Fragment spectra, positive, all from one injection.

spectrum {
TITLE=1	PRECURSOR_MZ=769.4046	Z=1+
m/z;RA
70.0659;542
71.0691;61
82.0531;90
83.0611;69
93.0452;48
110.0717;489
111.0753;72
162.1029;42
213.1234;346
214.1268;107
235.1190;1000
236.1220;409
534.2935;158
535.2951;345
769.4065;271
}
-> Low-mass fragments fit 110.0717 C5H8N3+, 83.0611 C4H7N2+, 70.0659 C4H8N+. Possible markers: 110.0717 (histidine immonium), 70.0659 (proline immonium). Observed at 4.7 min.

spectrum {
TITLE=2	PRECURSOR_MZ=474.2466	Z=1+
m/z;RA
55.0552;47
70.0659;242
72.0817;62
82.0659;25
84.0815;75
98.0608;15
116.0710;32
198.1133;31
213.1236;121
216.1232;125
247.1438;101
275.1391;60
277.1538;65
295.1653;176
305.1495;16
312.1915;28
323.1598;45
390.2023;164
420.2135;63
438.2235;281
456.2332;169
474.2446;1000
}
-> Likely formula C21H35N3O9 ([M+H]+, ion C21H36N3O9+). Observed at 5.4 min.
Chance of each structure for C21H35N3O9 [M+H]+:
CC(C)C(NCC(=O)C(O)C(O)C(O)CO)C(=O)N1CCCC1C(=O)N1CCCC1C(=O)O (in silico), p=0.21
something else, p=0.79
Assigned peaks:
474.2446 = C21H36N3O9+ precursor
456.2332 = C21H34N3O8+ (loss of H2O)
438.2235 = C21H32N3O7+ (loss of 2 H2O)
420.2135 = C21H30N3O6+ (loss of 3 H2O)
390.2023 = C20H28N3O5+ (loss of CH8O4)
323.1598 = C16H23N2O5+
312.1915 = C15H26N3O4+
295.1653 = C15H23N2O4+
247.1438 = C14H19N2O2+
216.1232 = C10H18NO4+
213.1236 = C10H17N2O3+
198.1133 = C10H16NO3+
116.0710 = C5H10NO2+
98.0608 = C5H8NO+
84.0815 = C5H10N+
82.0659 = C5H8N+
72.0817 = C4H10N+
70.0659 = C4H8N+
55.0552 = C4H7+

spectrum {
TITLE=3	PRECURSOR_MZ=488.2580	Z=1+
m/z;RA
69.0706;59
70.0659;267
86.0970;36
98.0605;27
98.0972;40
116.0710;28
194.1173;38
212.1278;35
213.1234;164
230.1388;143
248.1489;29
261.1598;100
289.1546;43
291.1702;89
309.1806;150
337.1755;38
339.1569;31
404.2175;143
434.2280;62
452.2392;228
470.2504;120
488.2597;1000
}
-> Precursor loses 3 H2O to 434.2280. Low-mass fragments fit 116.0710 C5H10NO2+, 98.0972 C6H12N+, 98.0605 C5H8NO+, 86.0970 C5H12N+, 70.0659 C4H8N+, 69.0706 C5H9+. Possible markers: 70.0659 (proline immonium). Observed at 4.8 min.

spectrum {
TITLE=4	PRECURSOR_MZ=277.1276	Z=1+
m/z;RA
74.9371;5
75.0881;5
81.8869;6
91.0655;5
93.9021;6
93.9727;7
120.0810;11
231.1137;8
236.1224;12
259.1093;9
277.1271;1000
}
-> The ion is C11H18N4NaO3+. Another ion of the same compound would help confirm this. Observed at 5.2 min.

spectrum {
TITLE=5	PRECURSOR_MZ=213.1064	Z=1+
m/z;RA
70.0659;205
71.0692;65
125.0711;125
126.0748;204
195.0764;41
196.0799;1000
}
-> The ion is C9H14N3O3+. What was isolated is the M+1 isotope of that ion. Observed at 5.2 min.

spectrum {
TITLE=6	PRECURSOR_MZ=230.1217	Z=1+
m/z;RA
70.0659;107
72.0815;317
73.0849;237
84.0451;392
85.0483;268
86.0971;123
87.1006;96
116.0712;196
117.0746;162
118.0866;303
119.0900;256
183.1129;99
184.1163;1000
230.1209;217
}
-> Ion formula probably C11H20NO2S+. A better scan would help confirm this. Observed at 4.8 min.
Assigned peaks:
230.1209 = C11H20NO2S+ precursor
184.1163 = C10H18NS+ (loss of CH2O2)
119.0900 = C6H15S+
118.0866 = C5H12NO2+
116.0712 = C5H10NO2+
86.0971 = C5H12N+
84.0451 = C4H6NO+
72.0815 = C4H10N+
70.0659 = C4H8N+

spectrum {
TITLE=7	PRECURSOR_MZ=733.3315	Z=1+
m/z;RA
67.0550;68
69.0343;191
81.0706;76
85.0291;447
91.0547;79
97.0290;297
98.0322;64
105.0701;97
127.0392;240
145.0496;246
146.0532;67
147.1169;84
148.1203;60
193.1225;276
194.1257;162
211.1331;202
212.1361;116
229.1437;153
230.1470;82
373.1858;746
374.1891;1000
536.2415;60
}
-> Likely formula C30H50O19 ([M+NH4]+, ion C30H54NO19+). What was isolated is the M+1 isotope of that ion. Observed at 5.0 min.

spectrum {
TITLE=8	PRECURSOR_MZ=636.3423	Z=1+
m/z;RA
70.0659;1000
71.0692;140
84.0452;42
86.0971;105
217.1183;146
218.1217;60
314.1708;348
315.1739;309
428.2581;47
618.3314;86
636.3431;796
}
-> Ion formula probably C30H47N6O9+. What was isolated is the M+1 isotope of that ion. Observed at 4.5 min.

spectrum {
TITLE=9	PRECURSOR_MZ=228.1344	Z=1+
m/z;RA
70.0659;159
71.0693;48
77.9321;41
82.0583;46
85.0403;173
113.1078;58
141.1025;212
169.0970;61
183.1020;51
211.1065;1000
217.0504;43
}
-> Likely formula C10H17N3O3 ([M+H]+, ion C10H18N3O3+). Observed at 4.6 min.

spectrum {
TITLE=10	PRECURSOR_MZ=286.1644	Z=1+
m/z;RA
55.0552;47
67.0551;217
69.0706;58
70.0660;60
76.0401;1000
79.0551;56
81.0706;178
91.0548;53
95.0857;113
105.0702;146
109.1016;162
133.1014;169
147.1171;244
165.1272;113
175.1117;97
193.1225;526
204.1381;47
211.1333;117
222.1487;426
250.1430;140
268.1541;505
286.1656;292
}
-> Tentatively the lipid FA 12:2;O2 amide of glycine (C14H23NO5, [M+H]+). Observed at 4.5 min.
Assigned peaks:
286.1656 = C14H24NO5+ precursor
268.1541 = C14H22NO4+ (loss of H2O)
222.1487 = C13H20NO2+ (loss of CH2O2 + H2O)
211.1333 = C12H19O3+ (loss of C2H5NO2)
204.1381 = C13H18NO+ (loss of CH6O4)
193.1225 = C12H17O2+ (loss of C2H7NO3)
175.1117 = C12H15O+
165.1272 = C11H17O+
147.1171 = C11H15+
133.1014 = C10H13+
109.1016 = C8H13+
105.0702 = C8H9+
95.0857 = C7H11+
91.0548 = C7H7+
81.0706 = C6H9+
79.0551 = C6H7+
76.0401 = C2H6NO2+
70.0660 = C4H8N+
69.0706 = C5H9+
67.0551 = C5H7+
55.0552 = C4H7+

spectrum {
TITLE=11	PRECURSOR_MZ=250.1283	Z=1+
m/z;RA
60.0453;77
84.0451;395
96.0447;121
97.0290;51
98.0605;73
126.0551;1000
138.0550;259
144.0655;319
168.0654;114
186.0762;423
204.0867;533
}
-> Likely CCOC1OC(CO)C(O)C(O)C1NC(C)=O (C10H19NO6, [M+H]+). Class: Organooxygen compounds. Observed at 4.8 min.
Chance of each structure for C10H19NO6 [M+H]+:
CCOC1OC(CO)C(O)C(O)C1NC(C)=O, p=0.70
something else, p=0.30
Assigned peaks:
204.0867 = C8H14NO5+ HexNAc oxonium
186.0762 = C8H12NO4+ (loss of C2H8O2)
168.0654 = C8H10NO3+ (loss of C2H10O3)
144.0655 = C6H10NO3+
138.0550 = C7H8NO2+
126.0551 = C6H8NO2+
98.0605 = C5H8NO+
97.0290 = C5H5O2+
96.0447 = C5H6NO+
84.0451 = C4H6NO+
60.0453 = C2H6NO+

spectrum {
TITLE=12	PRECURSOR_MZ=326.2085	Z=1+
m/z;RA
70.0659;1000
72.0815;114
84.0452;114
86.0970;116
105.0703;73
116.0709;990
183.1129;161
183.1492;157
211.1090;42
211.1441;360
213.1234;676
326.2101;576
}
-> Low-mass fragments fit 116.0709 C5H10NO2+, 105.0703 C8H9+, 86.0970 C5H12N+, 84.0452 C4H6NO+, 72.0815 C4H10N+, 70.0659 C4H8N+. Possible markers: 70.0659 (proline immonium). Tentative formulas, best first: C16H28N3O4+ 0.30. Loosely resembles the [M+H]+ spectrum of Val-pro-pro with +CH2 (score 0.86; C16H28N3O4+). The spectrum may be mixed. Observed at 5.5 min.

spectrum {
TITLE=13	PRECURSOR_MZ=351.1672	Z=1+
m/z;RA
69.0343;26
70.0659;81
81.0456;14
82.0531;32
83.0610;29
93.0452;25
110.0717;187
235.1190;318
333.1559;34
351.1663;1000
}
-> Precursor loses H2O to 333.1559. Low-mass fragments fit 110.0717 C5H8N3+, 93.0452 C5H5N2+, 83.0610 C4H7N2+, 70.0659 C4H8N+, 69.0343 C4H5O+. Possible markers: 110.0717 (histidine immonium), 70.0659 (proline immonium). Tentative formulas, best first: C16H23N4O5+ 0.42. Observed at 5.1 min.

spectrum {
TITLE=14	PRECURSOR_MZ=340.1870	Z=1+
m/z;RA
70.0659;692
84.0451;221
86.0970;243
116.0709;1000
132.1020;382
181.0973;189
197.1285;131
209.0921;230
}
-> Tentatively CCC(C)C(NC(=O)C1CCC(=O)N1)C(=O)N1CCCC1C(=O)O or a related isomer (C16H25N3O5, [M+H]+). Observed at 4.6 min.
Chance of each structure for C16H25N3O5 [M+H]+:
CCC(C)C(NC(=O)C1CCC(=O)N1)C(=O)N1CCCC1C(=O)O, p=0.46
CC(C)CC(NC(=O)C1CCC(=O)N1)C(=O)N1CCCC1C(=O)O, p=0.11
something else, p=0.43
Assigned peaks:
209.0921 = C10H13N2O3+
197.1285 = C10H17N2O2+
181.0973 = C9H13N2O2+
132.1020 = C6H14NO2+
116.0709 = C5H10NO2+
86.0970 = C5H12N+
84.0451 = C4H6NO+
70.0659 = C4H8N+

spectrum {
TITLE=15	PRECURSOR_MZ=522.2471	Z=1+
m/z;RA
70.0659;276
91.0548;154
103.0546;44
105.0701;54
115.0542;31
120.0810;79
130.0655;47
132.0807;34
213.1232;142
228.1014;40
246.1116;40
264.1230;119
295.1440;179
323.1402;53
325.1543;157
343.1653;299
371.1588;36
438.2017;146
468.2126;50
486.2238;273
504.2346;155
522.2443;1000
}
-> Likely formula C25H35N3O9 ([M+H]+, ion C25H36N3O9+). Class: Carboxylic acids and derivatives. Observed at 5.3 min.
Chance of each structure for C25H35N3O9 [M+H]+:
O=C(CNC(Cc1ccccc1)C(=O)N1CCCC1C(=O)N1CCCC1C(=O)O)C(O)C(O)C(O)CO (in silico), p=0.14
O=C(O)C1CCCN1C(=O)C1CCCN1C(=O)C(Cc1ccccc1)NCC1(O)OC(CO)C(O)C1O (in silico), p=0.04
something else, p=0.82
Assigned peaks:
522.2443 = C25H36N3O9+ precursor
504.2346 = C25H34N3O8+ (loss of H2O)
486.2238 = C25H32N3O7+ (loss of 2 H2O)
468.2126 = C25H30N3O6+ (loss of 3 H2O)
438.2017 = C24H28N3O5+ (loss of CH8O4)
371.1588 = C17H25NO8+•
343.1653 = C19H23N2O4+
325.1543 = C19H21N2O3+
295.1440 = C18H19N2O2+
264.1230 = C14H18NO4+
228.1014 = C14H14NO2+
213.1232 = C10H17N2O3+
132.0807 = C9H10N+
130.0655 = C9H8N+
120.0810 = C8H10N+
115.0542 = C9H7+
105.0701 = C8H9+
103.0546 = C8H7+
91.0548 = C7H7+
70.0659 = C4H8N+

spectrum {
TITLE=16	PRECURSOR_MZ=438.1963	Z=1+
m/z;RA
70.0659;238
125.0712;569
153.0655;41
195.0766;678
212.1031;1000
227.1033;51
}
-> Low-mass fragments fit 125.0712 C6H9N2O+, 70.0659 C4H8N+. Possible markers: 70.0659 (proline immonium). Observed at 5.6 min.

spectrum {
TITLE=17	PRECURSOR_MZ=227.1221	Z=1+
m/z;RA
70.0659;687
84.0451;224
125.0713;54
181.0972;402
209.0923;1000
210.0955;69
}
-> Likely formula C10H15N3O3 ([M+H]+, ion C10H16N3O3+). Class: Carboxylic acids and derivatives. What was isolated is the M+1 isotope of that ion. The spectrum may be mixed. Observed at 5.3 min.

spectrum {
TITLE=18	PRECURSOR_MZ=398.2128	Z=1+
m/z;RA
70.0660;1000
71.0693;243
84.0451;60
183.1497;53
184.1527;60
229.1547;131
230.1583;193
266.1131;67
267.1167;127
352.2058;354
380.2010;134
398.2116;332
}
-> Ion formula probably C18H29N4O6+. What was isolated is the M+1 isotope of that ion. Observed at 4.6 min.

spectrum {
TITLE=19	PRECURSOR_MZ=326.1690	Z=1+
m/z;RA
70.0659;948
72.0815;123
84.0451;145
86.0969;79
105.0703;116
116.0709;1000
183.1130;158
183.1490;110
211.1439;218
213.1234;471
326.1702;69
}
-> Low-mass fragments fit 116.0709 C5H10NO2+, 105.0703 C8H9+, 86.0969 C5H12N+, 84.0451 C4H6NO+, 72.0815 C4H10N+, 70.0659 C4H8N+. Possible markers: 70.0659 (proline immonium). Tentative formulas, best first: C13H25N3NaO5+ 0.30. The spectrum may be mixed. Observed at 5.2 min.

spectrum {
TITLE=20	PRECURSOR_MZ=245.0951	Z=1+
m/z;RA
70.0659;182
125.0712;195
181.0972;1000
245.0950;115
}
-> Tentatively Cyclo(L-Pro-OMet), C[S+]([O-])CCC1NC(=O)C2CCCN2C1=O or a related isomer (C10H16N2O3S, [M+H]+). Class: Carboxylic acids and derivatives. Observed at 4.6 min.
Chance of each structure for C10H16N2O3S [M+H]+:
Cyclo(L-Pro-OMet), C[S+]([O-])CCC1NC(=O)C2CCCN2C1=O, p=0.66
something else, p=0.34
Assigned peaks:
245.0950 = C10H17N2O3S+ precursor
181.0972 = C9H13N2O2+ (loss of CH4OS)
125.0712 = C6H9N2O+
70.0659 = C4H8N+

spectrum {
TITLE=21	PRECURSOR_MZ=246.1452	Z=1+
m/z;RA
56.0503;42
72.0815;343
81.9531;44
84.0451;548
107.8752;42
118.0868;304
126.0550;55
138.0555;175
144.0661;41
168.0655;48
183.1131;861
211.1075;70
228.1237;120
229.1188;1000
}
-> Tentatively Pyroglutamylvaline, CC(C)C(NC(=O)C1CCC(=O)N1)C(=O)O or a related isomer (C10H16N2O4, [M+NH4]+). Class: Carboxylic acids and derivatives. Observed at 5.3 min.
Chance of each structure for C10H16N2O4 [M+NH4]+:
Pyroglutamylvaline, CC(C)C(NC(=O)C1CCC(=O)N1)C(=O)O, p=0.51
something else, p=0.49
Assigned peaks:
229.1188 = C10H17N2O4+ (loss of NH3)
211.1075 = C10H15N2O3+ (loss of H2O + NH3)
183.1131 = C9H15N2O2+ (loss of CH5NO2)
168.0655 = C8H10NO3+ (loss of C2H10N2O)
144.0661 = C6H10NO3+
138.0555 = C7H8NO2+
126.0550 = C6H8NO2+
118.0868 = C5H12NO2+
84.0451 = C4H6NO+
72.0815 = C4H10N+
56.0503 = C3H6N+

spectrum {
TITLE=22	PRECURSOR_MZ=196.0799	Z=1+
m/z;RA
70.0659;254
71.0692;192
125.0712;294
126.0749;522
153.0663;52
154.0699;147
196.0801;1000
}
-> The ion is C9H11N2O3+. What was isolated is the M+1 isotope of that ion. Observed at 5.4 min.

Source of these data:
Source: Homo sapiens
Mass spectrometer: Thermo Q Exactive HF hybrid Orbitrap
This injection: time: infancy; clinical group: peanut allergic; material: feces; chromatography: HILIC; SeQuant ZIC-pHILIC (150 x 2.1 mm,5um); allergic infant: Allergic infant
Data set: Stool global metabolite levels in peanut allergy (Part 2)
